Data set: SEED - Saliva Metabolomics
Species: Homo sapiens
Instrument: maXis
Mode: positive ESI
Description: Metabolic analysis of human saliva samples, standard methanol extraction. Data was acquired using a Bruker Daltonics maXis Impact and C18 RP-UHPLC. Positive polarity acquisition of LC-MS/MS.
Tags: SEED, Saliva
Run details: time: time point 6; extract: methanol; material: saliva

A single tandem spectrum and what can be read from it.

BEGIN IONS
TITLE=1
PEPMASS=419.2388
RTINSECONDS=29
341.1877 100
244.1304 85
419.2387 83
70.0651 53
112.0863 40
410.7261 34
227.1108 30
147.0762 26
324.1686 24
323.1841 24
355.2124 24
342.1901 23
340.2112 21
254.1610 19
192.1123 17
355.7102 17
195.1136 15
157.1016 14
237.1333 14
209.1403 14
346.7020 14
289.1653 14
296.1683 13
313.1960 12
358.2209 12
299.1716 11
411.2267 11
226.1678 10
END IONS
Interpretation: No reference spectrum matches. Formula: undetermined. By mass alone: 157.1016 C12H13+, 147.0762 C5H11N2O3+, 112.0863 C5H10N3+, 70.0651 C4H8N+.
